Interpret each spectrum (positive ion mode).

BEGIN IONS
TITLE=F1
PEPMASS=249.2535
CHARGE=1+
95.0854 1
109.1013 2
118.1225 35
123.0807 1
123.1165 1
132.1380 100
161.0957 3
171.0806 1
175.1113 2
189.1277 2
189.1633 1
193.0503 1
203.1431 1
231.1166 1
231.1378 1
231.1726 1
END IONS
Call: Small ions: 132.1380 C7H18NO+, 118.1225 C6H16NO+. No confident formula. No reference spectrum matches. RT 2695 s.

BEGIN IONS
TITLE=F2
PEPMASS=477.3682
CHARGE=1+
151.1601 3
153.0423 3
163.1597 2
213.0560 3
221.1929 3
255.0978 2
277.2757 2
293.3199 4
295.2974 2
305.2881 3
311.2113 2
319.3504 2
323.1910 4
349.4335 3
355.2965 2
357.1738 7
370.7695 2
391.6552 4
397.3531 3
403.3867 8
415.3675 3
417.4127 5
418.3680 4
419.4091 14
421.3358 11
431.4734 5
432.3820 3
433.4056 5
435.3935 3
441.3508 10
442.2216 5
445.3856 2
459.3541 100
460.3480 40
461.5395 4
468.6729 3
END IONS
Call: Ion formula probably C28H49N2O4+. RT 2708 s.

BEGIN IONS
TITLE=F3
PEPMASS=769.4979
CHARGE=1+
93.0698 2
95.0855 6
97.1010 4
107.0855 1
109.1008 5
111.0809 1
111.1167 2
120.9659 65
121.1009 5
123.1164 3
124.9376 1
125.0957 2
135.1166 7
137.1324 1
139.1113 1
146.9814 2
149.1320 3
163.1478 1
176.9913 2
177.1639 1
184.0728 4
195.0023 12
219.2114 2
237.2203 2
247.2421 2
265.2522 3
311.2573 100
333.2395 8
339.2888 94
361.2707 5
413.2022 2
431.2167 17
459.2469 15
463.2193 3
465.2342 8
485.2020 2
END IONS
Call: Ion formula probably C40H75NaO10P+. Class: Glycerophospholipids. RT 2719 s.
Peak assignments: m/z 459.2469 C21H41NaO7P+; m/z 361.2707 C21H38NaO3+; m/z 339.2888 C21H39O3+; m/z 333.2395 C19H34NaO3+; m/z 311.2573 C19H35O3+; m/z 195.0023 C3H9NaO6P+; m/z 135.1166 C10H15+; m/z 121.1009 C9H13+; m/z 109.1008 C8H13+; m/z 97.1010 C7H13+; m/z 95.0855 C7H11+

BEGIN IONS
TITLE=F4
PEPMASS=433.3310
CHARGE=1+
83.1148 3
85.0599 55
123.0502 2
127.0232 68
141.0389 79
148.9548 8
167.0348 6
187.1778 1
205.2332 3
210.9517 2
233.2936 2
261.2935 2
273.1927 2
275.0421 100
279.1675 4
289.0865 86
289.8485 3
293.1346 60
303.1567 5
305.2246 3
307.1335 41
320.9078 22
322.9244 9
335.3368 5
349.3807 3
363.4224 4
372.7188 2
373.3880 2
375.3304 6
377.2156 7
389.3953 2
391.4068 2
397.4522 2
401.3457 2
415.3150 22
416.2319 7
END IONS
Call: Ion formula probably C27H45O4+. This spectrum alone may not be enough to confirm it. Some main peaks are unassigned, so the spectrum may be mixed. RT 2723 s.

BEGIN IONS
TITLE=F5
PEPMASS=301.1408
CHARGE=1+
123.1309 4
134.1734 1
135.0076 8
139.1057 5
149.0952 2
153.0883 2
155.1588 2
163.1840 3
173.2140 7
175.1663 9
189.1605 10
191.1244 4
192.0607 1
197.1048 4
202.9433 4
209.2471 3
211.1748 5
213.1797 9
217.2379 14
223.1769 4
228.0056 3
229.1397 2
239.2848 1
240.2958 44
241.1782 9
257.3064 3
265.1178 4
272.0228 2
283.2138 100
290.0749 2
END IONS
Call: Ion formula probably C16H22NaO4+. Some main peaks are unassigned, so the spectrum may be mixed. RT 2731 s.

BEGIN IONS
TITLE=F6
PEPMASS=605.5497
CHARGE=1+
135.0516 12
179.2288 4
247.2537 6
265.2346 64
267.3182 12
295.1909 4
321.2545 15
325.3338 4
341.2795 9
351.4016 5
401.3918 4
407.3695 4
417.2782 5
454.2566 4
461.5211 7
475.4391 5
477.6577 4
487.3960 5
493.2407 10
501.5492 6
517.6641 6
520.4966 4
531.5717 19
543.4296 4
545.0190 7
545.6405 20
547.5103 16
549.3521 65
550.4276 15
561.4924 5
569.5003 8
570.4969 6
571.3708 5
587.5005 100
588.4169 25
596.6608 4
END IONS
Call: Ion formula C39H73O4+; adduct and structure open. This scan alone may not settle the call. Some main peaks are unassigned, so the spectrum may be mixed. RT 2736 s.

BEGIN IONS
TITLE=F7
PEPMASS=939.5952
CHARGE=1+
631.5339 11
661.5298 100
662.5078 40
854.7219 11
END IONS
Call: [M+Na]+ of C56H84O10; best candidate, uncertain: CC(C)(C)c1cc(CCC(=O)OCC(CO)(COC(=O)CCc2cc(C(C)(C)C)c(O)c(C(C)(C)C)c2)COC(=O)CCc2cc(C(C)(C)C)c(O)c(C(C)(C)C)c2)cc(C(C)(C)C)c1O. This ion alone may not settle the call. RT 2754 s.

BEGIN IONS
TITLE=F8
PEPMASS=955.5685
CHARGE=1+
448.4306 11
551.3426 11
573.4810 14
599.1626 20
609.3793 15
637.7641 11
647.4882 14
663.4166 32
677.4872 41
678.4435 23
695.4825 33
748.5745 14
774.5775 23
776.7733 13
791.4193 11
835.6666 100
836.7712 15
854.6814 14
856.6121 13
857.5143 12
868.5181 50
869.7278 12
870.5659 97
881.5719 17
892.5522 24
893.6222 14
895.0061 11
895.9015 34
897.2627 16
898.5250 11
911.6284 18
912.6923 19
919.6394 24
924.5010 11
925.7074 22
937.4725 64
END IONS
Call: Ion formula probably C56H84KO10+. This ion alone may not settle the call. RT 2757 s.

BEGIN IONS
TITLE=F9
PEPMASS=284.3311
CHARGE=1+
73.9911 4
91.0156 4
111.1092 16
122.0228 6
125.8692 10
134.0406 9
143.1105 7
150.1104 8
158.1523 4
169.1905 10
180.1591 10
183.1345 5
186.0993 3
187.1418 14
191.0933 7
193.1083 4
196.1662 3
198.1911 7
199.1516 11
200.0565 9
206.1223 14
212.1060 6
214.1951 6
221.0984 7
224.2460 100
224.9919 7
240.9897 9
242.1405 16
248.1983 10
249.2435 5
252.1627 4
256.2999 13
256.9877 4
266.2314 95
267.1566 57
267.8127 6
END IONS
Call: Ion formula probably C19H42N+. Some main peaks are unassigned, so the spectrum may be mixed. RT 2759 s.

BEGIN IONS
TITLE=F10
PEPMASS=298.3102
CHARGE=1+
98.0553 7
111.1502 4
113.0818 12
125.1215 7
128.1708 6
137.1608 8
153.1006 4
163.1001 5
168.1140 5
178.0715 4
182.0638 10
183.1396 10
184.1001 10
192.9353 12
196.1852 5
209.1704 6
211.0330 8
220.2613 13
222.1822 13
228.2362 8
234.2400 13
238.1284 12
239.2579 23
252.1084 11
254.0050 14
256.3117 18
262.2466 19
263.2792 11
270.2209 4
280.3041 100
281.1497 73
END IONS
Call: Ion formula probably C19H40NO+. Some main peaks are unassigned, so the spectrum may be mixed. RT 2760 s.

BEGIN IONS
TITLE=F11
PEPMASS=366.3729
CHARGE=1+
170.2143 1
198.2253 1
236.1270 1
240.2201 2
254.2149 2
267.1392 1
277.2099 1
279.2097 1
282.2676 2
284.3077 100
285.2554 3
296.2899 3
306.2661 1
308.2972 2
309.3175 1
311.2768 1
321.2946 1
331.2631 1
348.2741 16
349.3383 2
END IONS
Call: Ion formula probably C24H48NO+. RT 2783 s.

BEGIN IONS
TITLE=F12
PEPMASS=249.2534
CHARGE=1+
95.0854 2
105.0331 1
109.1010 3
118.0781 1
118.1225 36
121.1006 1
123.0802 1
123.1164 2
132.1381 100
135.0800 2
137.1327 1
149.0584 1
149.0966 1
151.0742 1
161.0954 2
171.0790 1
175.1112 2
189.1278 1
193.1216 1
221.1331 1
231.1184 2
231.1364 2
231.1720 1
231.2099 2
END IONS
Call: Small ions: 132.1381 C7H18NO+, 118.1225 C6H16NO+. No confident formula. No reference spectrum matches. RT 2794 s.

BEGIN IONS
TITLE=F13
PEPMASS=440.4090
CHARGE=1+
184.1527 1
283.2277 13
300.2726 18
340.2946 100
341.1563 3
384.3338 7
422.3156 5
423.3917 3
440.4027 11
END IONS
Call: Ion formula C27H54NO3+; adduct and structure open. This scan alone may not settle the call. RT 2798 s.

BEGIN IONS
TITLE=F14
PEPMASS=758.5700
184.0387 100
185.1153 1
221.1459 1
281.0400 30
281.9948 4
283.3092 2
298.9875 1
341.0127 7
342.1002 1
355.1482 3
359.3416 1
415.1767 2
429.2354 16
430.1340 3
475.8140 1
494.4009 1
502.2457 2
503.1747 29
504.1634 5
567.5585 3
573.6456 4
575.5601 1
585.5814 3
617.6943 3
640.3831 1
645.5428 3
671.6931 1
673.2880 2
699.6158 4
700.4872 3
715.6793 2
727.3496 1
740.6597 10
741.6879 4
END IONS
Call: Ion formula probably C42H81NO8P+. Class: Glycerophospholipids. RT 2799 s.
Peak assignments: m/z 184.0387 C11H6NO2+

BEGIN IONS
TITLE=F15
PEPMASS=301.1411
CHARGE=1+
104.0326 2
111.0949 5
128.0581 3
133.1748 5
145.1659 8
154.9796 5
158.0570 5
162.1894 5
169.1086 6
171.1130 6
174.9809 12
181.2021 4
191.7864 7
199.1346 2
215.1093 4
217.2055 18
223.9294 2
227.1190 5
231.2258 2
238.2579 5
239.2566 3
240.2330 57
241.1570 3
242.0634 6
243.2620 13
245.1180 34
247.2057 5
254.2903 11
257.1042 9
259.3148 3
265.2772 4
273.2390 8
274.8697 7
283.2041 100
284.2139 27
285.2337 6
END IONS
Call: Ion formula probably C16H22NaO4+. Some main peaks are unassigned, so the spectrum may be mixed. RT 2800 s.

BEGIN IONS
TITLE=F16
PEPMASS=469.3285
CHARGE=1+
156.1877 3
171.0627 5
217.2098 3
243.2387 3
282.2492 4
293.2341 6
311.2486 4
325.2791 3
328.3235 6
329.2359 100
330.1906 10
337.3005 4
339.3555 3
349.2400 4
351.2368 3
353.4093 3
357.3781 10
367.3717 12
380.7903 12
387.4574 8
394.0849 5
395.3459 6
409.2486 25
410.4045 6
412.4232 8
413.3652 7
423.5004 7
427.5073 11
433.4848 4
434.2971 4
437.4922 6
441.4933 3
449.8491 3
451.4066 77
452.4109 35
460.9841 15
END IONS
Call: Ion formula probably C28H46NaO4+. This scan alone may not settle the call. RT 2856 s.

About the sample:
Species: Homo sapiens
MS platform: LTQ Orbitrap Velos
Preparation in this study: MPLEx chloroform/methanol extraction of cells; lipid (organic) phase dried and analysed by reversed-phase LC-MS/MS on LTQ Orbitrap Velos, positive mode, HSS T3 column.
Study design: Lipidomics of primary human airway epithelial cells infected with recombinant icMERS-CoV or mock-treated, sampled over a 0 to 48 h time course. The design compares infected with time-matched mock cells to define the host lipid response.
Run details: treatment: mock infection; method: lipidomics, positive mode, LC-MS/MS, LTQ Orbitrap Velos; extract: MPLEx chloroform/methanol, lipid phase; time: 48 h; material: primary human airway epithelial cells
Title: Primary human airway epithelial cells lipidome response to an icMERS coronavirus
